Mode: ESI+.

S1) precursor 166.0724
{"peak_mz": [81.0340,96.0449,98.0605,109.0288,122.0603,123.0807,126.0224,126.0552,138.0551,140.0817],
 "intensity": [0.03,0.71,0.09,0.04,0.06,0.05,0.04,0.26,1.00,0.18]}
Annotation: Ion formula probably C6H8N5O+. A better scan would help confirm this. Elutes at 5.5 min.

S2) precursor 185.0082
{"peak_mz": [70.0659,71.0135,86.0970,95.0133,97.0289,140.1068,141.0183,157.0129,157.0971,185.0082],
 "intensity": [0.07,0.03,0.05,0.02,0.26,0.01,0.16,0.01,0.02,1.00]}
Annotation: Neutral losses: CO2 to 141.0183. Low-mass fragments fit 97.0289 C5H5O2+, 95.0133 C5H3O2+, 71.0135 C3H3O2+. Elutes at 5.6 min.

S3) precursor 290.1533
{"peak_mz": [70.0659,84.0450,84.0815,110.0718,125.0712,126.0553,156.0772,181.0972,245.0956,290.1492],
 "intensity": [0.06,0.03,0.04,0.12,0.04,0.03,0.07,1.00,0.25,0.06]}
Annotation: Ion formula probably C12H24N3O3S+. Elutes at 6.0 min.
Assigned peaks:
70.0659 C4H8N+
110.0718 C5H8N3+
156.0772 C6H10N3O2+
181.0972 C9H13N2O2+
245.0956 C10H17N2O3S+ loss of C2H7N

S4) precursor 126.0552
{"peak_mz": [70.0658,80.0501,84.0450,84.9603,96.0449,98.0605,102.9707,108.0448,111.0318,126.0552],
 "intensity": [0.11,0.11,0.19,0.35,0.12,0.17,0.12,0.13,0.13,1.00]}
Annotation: Ion C6H8NO2+, likely [M+H]+ of C6H7NO2; structure open. Elutes at 5.4 min.
Ranked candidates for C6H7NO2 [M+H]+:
0.04 1-(3-hydroxy-1H-pyrrol-2-yl)ethanone, CC(=O)c1[nH]ccc1O
0.04 CC(=O)c1cc[nH]c1O (in silico)
0.04 1-(5-hydroxy-1H-pyrrol-2-yl)ethanone, CC(=O)c1ccc(O)[nH]1
0.88 none of these
Assigned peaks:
70.0658 C4H8N+ loss of C2O2
80.0501 C5H6N+ loss of CH2O2
84.0450 C4H6NO+ loss of C2H2O
96.0449 C5H6NO+ loss of CH2O
98.0605 C5H8NO+ loss of CO
108.0448 C6H6NO+ loss of H2O
111.0318 C5H5NO2+•
126.0552 precursor

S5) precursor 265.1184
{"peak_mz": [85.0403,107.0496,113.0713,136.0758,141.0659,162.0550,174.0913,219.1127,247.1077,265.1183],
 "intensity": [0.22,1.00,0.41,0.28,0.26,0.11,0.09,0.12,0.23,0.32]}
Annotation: Tentatively CC(O)C1NC(=O)C(Cc2ccc(O)cc2)NC1=O or a related isomer (C13H16N2O4, [M+H]+). Elutes at 5.9 min.
Ranked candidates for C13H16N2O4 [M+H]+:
0.59 CC(O)C1NC(=O)C(Cc2ccc(O)cc2)NC1=O
0.04 O=C1NC(Cc2ccc(O)cc2)C(=O)NC1CCO (in silico)
0.37 none of these
Assigned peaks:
85.0403 C3H5N2O+
107.0496 C7H7O+
113.0713 C5H9N2O+
136.0758 C8H10NO+
141.0659 C6H9N2O2+
162.0550 C9H8NO2+
174.0913 C11H12NO+ loss of C2H5NO3
219.1127 C12H15N2O2+ loss of CH2O2
247.1077 C13H15N2O3+ loss of H2O
265.1183 precursor

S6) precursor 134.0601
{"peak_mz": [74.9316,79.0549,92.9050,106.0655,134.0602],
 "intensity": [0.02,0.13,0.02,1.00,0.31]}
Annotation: Ion C8H8NO+, likely [M+H]+ of C8H7NO; structure open. Elutes at 5.7 min.
Ranked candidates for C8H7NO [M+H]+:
0.43 2-Oxindole, O=C1Cc2ccccc2N1
0.57 none of these
Assigned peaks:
79.0549 C6H7+ loss of C2HNO
106.0655 C7H8N+ loss of CO
134.0602 precursor

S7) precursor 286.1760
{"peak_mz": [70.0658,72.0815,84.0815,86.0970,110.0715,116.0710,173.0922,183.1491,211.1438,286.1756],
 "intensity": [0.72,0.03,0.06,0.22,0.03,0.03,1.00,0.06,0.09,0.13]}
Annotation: Tentatively Ile-Pro-Gly, CCC(C)C(N)C(=O)N1CCCC1C(=O)NCC(=O)O or a related isomer (C13H23N3O4, [M+H]+). Likely class: Carboxylic acids and derivatives. Elutes at 5.9 min.
Ranked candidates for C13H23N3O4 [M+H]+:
0.30 Leu-Pro-Gly, CC(C)CC(N)C(=O)N1CCCC1C(=O)NCC(=O)O
0.10 Ile-Pro-Gly, CCC(C)C(N)C(=O)N1CCCC1C(=O)NCC(=O)O
0.60 none of these
Assigned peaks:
70.0658 C4H8N+
84.0815 C5H10N+
86.0970 C5H12N+
173.0922 C7H13N2O3+
183.1491 C10H19N2O+
211.1438 C11H19N2O2+ loss of C2H5NO2
286.1756 precursor

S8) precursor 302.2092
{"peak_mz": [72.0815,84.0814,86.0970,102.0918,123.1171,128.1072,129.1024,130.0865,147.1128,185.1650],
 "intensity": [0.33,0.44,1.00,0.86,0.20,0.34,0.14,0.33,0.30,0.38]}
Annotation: Low-mass fragments fit 147.1128 C6H15N2O2+, 130.0865 C6H12NO2+, 129.1024 C6H13N2O+, 128.1072 C7H14NO+, 123.1171 C9H15+, 102.0918 C5H12NO+, 86.0970 C5H12N+, 84.0814 C5H10N+, 72.0815 C4H10N+. Often a marker: 86.0970 (leucine or isoleucine immonium), 84.0814 (lysine or pipecolate immonium); isomers are possible. Elutes at 6.0 min.

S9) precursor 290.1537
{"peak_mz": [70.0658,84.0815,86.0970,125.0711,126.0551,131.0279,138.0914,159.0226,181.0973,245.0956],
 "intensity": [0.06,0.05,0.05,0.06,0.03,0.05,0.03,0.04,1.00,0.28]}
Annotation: Ion formula probably C12H24N3O3S+. Elutes at 5.6 min.
Assigned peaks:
70.0658 C4H8N+
84.0815 C5H10N+
86.0970 C5H12N+
125.0711 C6H9N2O+
131.0279 C4H7N2OS+
159.0226 C5H7N2O2S+
181.0973 C9H13N2O2+
245.0956 C10H17N2O3S+ loss of C2H7N

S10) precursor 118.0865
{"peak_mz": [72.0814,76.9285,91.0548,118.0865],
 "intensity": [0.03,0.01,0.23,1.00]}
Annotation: Ion formula probably C5H12NO2+. Elutes at 5.7 min.

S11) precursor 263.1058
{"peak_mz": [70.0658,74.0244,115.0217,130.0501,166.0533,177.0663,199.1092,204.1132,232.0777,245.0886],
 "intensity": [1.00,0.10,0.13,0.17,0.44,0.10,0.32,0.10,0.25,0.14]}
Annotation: Low-mass fragments fit 130.0501 C5H8NO3+, 74.0244 C2H4NO2+, 70.0658 C4H8N+. Often a marker: 70.0658 (proline immonium); isomers are possible. Elutes at 5.5 min.

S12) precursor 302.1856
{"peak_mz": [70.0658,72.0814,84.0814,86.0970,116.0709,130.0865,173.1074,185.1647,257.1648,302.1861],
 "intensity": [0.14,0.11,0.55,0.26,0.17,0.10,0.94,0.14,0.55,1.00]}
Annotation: Candidate ion formulas, none certain: C17H24N3O2+ (score 0.11, explains 89%). Neutral losses: CH3NO to 257.1648. Low-mass fragments fit 173.1074 C11H13N2+, 130.0865 C6H12NO2+, 116.0709 C5H10NO2+, 86.0970 C5H12N+, 84.0814 C5H10N+, 72.0814 C4H10N+, 70.0658 C4H8N+. Often a marker: 86.0970 (leucine or isoleucine immonium), 84.0814 (lysine or pipecolate immonium); isomers are possible. Elutes at 5.4 min.

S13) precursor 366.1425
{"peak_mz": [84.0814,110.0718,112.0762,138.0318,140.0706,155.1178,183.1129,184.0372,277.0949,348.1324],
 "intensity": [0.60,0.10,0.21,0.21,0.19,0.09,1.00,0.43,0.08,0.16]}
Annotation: Candidate ion formulas, none certain: C13H25N3O7P+ (score 0.62, explains 90%); C18H21N3NaO4+ (score 0.11, explains 90%). If right, neutral C13H24N3O7P, [M+H]+. If C13H25N3O7P+: main product ions: 348.1324 C13H23N3O6P+, 277.0949 C10H18N2O5P+, 184.0372 C4H11NO5P+, 183.1129 C9H15N2O2+, 155.1178 C8H15N2O+, 140.0706 C7H10NO2+, 138.0318 C3H9NO3P+, 112.0762 C6H10NO+, 110.0718 C5H8N3+, 84.0814 C5H10N+. Neutral losses: H2O to 348.1324. Elutes at 5.8 min.

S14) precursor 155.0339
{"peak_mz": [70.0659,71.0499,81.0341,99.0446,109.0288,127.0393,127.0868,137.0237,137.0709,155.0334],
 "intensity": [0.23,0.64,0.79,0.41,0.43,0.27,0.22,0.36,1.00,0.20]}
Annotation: Neutral losses: H2O to 137.0237, CO to 127.0393, CH2O2 to 109.0288, C2H2O3 to 81.0341. Low-mass fragments fit 127.0393 C6H7O3+, 109.0288 C6H5O2+, 99.0446 C5H7O2+, 81.0341 C5H5O+, 71.0499 C4H7O+. Elutes at 5.8 min.

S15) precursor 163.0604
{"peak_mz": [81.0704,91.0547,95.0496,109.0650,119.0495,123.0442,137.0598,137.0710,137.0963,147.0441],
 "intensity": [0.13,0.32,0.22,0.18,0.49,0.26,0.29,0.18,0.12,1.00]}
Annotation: Ion formula probably C6H11O5+. A better scan would help confirm this. Some main peaks are unassigned, so the spectrum may be mixed. Elutes at 5.6 min.

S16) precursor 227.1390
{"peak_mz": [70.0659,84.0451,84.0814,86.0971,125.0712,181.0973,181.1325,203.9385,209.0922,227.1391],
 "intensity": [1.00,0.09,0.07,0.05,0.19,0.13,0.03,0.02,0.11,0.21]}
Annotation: Ion C11H19N2O3+, likely [M+H]+ of C11H18N2O3; structure open. Elutes at 5.9 min.
Assigned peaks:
70.0659 C4H8N+
84.0451 C4H6NO+
84.0814 C5H10N+
86.0971 C5H12N+
125.0712 C6H9N2O+
181.0973 C9H13N2O2+ loss of C2H6O
227.1391 precursor

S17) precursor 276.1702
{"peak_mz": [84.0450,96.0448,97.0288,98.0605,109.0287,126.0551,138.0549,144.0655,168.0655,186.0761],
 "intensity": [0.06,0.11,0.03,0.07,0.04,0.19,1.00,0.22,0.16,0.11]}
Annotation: Ion formula probably C15H22N3O2+. A better scan would help confirm this. Elutes at 5.5 min.
Ranked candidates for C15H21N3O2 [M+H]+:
0.22 3-(4-aminobutyl)-6-benzylpiperazine-2,5-dione, NCCCCC1NC(=O)C(Cc2ccccc2)NC1=O
0.78 none of these
Assigned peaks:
84.0450 C4H6NO+
96.0448 C5H6NO+
98.0605 C5H8NO+
109.0287 C6H5O2+
126.0551 C6H8NO2+
138.0549 C7H8NO2+

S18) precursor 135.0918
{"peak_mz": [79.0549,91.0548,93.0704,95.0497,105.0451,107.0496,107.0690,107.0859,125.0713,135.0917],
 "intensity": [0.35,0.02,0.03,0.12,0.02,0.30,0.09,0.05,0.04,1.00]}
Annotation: The ion is C8H11N2+. Another ion of the same compound would help confirm this. Elutes at 5.6 min.

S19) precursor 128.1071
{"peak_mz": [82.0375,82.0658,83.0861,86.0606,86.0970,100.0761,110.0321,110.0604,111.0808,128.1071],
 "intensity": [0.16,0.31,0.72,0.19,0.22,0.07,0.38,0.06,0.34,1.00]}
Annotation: Ion C7H14NO+, likely [M+H]+ of C7H13NO; structure open. Elutes at 5.6 min.
Assigned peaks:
82.0658 C5H8N+ loss of C2H6O
83.0861 C6H11+ loss of CH3NO
86.0606 C4H8NO+ loss of C3H6
86.0970 C5H12N+ loss of C2H2O
100.0761 C5H10NO+ loss of C2H4
111.0808 C7H11O+ loss of NH3
128.1071 precursor

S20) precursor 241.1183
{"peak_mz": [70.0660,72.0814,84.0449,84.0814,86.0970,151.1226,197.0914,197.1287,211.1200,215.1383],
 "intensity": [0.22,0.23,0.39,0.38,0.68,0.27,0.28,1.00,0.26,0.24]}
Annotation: Ion formula probably C11H17N2O4+. Elutes at 5.4 min.
Assigned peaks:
70.0660 C4H8N+
72.0814 C4H10N+
84.0449 C4H6NO+
84.0814 C5H10N+
86.0970 C5H12N+
151.1226 C9H15N2+ loss of C2H2O4
197.1287 C10H17N2O2+ loss of CO2

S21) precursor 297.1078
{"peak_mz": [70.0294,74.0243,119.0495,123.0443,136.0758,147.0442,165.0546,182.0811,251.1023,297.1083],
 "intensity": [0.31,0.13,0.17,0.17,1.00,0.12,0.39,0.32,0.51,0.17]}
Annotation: Tentatively NC(CC(=O)NC(Cc1ccc(O)cc1)C(=O)O)C(=O)O (C13H16N2O6, [M+H]+). Elutes at 5.7 min.
Ranked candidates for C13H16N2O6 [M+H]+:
0.61 NC(CC(=O)NC(Cc1ccc(O)cc1)C(=O)O)C(=O)O
0.09 Aspartyltyrosine, NC(CC(=O)O)C(=O)NC(Cc1ccc(O)cc1)C(=O)O
0.30 none of these
Assigned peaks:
70.0294 C3H4NO+
74.0243 C2H4NO2+
119.0495 C8H7O+
123.0443 C7H7O2+
136.0758 C8H10NO+
147.0442 C9H7O2+
165.0546 C9H9O3+
182.0811 C9H12NO3+
251.1023 C12H15N2O4+ loss of CH2O2
297.1083 precursor

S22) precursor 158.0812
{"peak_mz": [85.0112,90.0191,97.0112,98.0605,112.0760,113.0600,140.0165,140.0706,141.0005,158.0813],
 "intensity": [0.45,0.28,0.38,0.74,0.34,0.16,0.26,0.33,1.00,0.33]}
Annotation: The ion is C7H12NO3+. Elutes at 5.7 min.

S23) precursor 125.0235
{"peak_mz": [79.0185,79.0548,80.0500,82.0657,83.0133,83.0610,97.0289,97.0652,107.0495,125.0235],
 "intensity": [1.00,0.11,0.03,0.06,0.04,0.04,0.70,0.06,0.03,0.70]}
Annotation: Ion formula probably C6H5O3+. Elutes at 5.4 min.
Ranked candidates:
0.08 O=C1C=CC(O)=CC1=O as [M+H]+ (in silico)
0.06 2,5-Furandicarboxaldehyde, O=Cc1ccc(C=O)o1 as [M+H]+
0.05 cis,cis-muconic acid, O=C(O)C=CC=CC(=O)O as [M+H-H2O]+
0.03 2-(5-oxofuran-2-ylidene)acetaldehyde, O=CC=C1C=CC(=O)O1 as [M+H]+
0.78 none of these
Assigned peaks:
79.0185 C5H3O+ loss of CH2O2
97.0289 C5H5O2+ loss of CO
125.0235 precursor

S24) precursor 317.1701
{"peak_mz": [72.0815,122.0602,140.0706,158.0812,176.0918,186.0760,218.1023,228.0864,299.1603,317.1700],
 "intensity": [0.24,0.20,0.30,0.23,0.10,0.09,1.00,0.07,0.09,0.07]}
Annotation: Ion formula probably C14H25N2O6+. Elutes at 5.7 min.
Assigned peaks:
72.0815 C4H10N+
122.0602 C7H8NO+
140.0706 C7H10NO2+
158.0812 C7H12NO3+
176.0918 C7H14NO4+
186.0760 C8H12NO4+
218.1023 C9H16NO5+ loss of C5H9NO
228.0864 C10H14NO5+ loss of C4H11NO
299.1603 C14H23N2O5+ loss of H2O
317.1700 precursor

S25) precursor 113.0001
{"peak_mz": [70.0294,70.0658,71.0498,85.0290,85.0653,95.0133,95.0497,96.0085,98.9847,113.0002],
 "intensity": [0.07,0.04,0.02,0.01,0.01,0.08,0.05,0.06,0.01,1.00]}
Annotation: Unassigned. Elutes at 5.5 min.

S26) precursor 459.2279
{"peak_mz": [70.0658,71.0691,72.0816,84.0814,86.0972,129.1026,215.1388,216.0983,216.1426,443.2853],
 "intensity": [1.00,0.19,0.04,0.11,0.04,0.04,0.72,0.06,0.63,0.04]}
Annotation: Low-mass fragments fit 84.0814 C5H10N+, 70.0658 C4H8N+. Often a marker: 70.0658 (proline immonium); isomers are possible. Elutes at 5.8 min.

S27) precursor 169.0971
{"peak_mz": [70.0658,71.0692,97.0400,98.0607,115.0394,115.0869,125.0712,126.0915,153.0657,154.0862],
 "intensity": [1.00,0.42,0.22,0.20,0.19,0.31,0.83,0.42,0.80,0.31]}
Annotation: Ion C8H13N2O2+, likely [M+H]+ of C8H12N2O2; structure open. Elutes at 5.4 min.
Ranked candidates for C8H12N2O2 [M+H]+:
0.09 N-prop-2-enoylpyrrolidine-2-carboxamide, C=CC(=O)NC(=O)C1CCCN1
0.05 Cyclo(-Ala-Pro), CC1N=C(O)C2CCCN2C1=O
0.86 none of these
Assigned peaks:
70.0658 C4H8N+ loss of C4H5NO2
97.0400 C4H5N2O+ loss of C4H8O
98.0607 C5H8NO+ loss of C3H5NO
115.0869 C5H11N2O+ loss of C3H2O
125.0712 C6H9N2O+ loss of C2H4O
126.0915 C7H12NO+ loss of HNCO
153.0657 C7H9N2O2+ loss of CH4

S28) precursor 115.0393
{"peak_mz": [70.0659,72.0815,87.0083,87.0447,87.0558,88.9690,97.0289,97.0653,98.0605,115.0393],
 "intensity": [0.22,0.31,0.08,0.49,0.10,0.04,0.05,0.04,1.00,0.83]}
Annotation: Neutral losses: CO to 87.0447. Low-mass fragments fit 97.0289 C5H5O2+, 87.0447 C4H7O2+, 87.0083 C3H3O3+. Elutes at 5.5 min.

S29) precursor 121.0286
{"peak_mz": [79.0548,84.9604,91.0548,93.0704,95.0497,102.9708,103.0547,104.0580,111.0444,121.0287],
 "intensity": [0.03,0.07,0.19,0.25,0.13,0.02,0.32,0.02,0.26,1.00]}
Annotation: The ion is C7H5O2+. A better scan would help confirm this. Elutes at 5.6 min.

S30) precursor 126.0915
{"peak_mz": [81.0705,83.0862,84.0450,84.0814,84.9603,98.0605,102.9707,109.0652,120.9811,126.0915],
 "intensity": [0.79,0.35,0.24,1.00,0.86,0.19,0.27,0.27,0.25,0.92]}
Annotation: Ion C7H12NO+, likely [M+H]+ of C7H11NO; structure open. Elutes at 5.9 min.
Assigned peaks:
81.0705 C6H9+ loss of CH3NO
83.0862 C6H11+ loss of HNCO
84.0450 C4H6NO+ loss of C3H6
84.0814 C5H10N+ loss of C2H2O
98.0605 C5H8NO+ loss of C2H4
109.0652 C7H9O+ loss of NH3
126.0915 precursor

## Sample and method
Organism or sample type: Streptomyces cattleya
Acquired on: Q Exactive
Sample metadata: genotype: wild type; medium: R5A; extract: PBS
Study: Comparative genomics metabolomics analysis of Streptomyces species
